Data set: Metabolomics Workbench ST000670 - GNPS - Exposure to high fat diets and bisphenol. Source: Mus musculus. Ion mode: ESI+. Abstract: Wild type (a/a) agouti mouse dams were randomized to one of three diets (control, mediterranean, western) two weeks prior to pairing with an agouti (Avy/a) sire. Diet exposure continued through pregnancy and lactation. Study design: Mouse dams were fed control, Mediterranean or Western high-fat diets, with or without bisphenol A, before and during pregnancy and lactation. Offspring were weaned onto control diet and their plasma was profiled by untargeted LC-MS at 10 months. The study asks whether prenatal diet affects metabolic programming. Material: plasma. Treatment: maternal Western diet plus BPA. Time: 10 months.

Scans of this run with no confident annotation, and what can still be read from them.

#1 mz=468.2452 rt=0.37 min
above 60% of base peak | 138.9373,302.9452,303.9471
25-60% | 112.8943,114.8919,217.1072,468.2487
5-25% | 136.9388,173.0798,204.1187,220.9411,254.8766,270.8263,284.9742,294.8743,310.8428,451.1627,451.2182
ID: Losses from the precursor: NH3 to 451.2182. Tentative composition C20H38NO11+. This ion alone may not settle the call. Much of the strong signal is not assigned to this ion.

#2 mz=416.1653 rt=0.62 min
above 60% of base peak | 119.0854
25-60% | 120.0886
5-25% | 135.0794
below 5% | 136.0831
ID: Fragments with one fitting formula: 119.0854 C9H11+. Formula candidates: C21H26N3O4S+ (100% of fragment height). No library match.

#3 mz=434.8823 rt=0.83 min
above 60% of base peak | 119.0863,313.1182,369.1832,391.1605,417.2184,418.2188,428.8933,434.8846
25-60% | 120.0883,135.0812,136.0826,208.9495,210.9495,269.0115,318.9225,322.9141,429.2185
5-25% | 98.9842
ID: Fragments with one fitting formula: 135.0812 C9H11O+, 119.0863 C9H11+. Formula: undetermined. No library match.

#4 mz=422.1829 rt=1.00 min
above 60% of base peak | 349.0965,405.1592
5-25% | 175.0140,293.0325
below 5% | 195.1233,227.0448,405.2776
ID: Formula candidates: C25H25N3NaO2+ (86% of fragment height). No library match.

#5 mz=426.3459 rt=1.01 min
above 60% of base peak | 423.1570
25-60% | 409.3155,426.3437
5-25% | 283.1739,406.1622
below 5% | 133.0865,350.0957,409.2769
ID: Tentative composition C21H48NO7+. This scan alone may not settle the call. Much of the strong signal is not assigned to this ion.

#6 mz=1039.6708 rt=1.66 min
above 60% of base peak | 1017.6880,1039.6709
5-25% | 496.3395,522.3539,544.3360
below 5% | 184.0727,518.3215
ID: Composition C52H101N2O14P2+; not identified further. This ion alone may not settle the call. Much of the strong signal is not assigned to this ion.

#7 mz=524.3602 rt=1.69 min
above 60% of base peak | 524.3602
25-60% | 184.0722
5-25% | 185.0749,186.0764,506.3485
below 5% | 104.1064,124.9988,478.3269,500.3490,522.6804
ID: Losses from the precursor: H2O to 506.3485. Fragments with one fitting formula: 104.1064 C5H14NO+. Formula: undetermined. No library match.

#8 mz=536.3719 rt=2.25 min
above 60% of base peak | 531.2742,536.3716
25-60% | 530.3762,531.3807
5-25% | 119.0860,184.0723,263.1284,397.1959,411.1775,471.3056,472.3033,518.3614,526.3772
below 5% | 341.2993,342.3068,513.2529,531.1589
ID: Composition C27H55NO7P+; not identified further. Much of the strong signal is not assigned to this ion.

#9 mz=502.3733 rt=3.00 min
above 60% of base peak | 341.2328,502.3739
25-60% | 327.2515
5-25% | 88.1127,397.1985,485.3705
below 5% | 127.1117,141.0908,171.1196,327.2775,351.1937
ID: Fragments with one fitting formula: 88.1127 C5H14N+. Formula candidates: C27H52NO7+ (71% of fragment height). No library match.

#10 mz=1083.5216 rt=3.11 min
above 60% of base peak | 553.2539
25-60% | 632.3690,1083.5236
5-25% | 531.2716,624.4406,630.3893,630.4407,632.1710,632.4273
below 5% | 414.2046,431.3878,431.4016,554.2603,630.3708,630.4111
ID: Tentative composition C66H76NaO12+. This ion alone may not settle the call.

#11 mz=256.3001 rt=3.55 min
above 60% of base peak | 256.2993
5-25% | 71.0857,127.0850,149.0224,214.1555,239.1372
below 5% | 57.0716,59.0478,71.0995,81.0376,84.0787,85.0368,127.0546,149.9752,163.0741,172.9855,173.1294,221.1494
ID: Fragments with one fitting formula: 71.0857 C5H11+. Formula: undetermined. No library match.

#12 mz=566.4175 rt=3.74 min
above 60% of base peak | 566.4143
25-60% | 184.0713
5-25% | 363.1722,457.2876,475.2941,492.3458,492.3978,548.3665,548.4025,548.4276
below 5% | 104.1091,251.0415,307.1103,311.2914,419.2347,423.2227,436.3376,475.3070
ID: Composition C29H61NO7P+; not identified further. This scan alone may not settle the call.

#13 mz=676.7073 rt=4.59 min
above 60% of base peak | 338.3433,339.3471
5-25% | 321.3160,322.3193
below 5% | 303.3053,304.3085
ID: Formula candidates: C44H90N3O+ (87% of fragment height). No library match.

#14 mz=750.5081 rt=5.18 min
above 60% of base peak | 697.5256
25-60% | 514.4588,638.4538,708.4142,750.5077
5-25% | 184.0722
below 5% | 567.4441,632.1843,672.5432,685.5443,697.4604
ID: Tentative composition C42H73NO8P+.

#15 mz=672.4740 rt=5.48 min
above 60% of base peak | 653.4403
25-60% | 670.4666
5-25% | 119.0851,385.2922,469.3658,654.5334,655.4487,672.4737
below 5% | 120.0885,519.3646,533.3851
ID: Losses from the precursor: NH3 to 655.4487. Tentative composition C40H64NO7+. What was isolated is the M+2 isotope of that ion.

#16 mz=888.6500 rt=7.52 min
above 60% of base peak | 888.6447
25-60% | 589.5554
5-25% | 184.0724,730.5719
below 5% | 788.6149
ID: Tentative composition C52H91NO8P+.

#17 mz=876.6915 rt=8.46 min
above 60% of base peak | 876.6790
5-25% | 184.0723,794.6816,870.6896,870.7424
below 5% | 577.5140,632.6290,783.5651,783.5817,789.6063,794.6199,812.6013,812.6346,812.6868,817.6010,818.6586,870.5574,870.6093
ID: Tentative composition C52H95NO7P+.

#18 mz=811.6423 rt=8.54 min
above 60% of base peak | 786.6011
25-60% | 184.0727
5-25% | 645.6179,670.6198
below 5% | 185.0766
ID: Losses from the precursor: C2H8NO4P to 670.6198. Tentative composition C47H89NO7P+. What was isolated is the M+1 isotope of that ion.

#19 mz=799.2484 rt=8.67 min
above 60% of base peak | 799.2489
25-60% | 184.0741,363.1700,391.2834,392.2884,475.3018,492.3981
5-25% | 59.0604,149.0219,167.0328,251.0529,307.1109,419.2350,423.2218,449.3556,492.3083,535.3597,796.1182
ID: Fragments with one fitting formula: 59.0604 C2H7N2+. Formula: undetermined. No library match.

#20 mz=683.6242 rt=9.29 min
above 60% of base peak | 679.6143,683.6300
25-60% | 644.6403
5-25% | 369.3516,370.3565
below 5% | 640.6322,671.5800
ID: Reads as inorganic or metal-containing ion.

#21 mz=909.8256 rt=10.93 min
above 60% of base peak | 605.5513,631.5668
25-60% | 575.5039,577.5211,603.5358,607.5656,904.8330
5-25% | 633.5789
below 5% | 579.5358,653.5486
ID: Tentative composition C58H110NaO5+.

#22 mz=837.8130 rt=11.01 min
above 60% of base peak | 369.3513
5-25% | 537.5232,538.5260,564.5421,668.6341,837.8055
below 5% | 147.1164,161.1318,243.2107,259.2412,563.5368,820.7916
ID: Tentative composition C53H106NO5+.

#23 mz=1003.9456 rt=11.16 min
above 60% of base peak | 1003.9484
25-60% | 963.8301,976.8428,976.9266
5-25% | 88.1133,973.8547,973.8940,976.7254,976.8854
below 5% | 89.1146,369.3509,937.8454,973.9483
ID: Tentative composition C64H124NO6+. What was isolated is the M+1 isotope of that ion.

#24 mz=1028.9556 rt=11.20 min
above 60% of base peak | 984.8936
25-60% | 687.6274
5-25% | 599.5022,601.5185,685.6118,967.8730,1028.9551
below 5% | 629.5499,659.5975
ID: Tentative composition C66H126NO6+.

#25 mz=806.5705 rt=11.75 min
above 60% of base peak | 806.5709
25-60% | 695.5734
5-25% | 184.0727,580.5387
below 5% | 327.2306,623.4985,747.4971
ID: Tentative composition C46H81NO8P+.
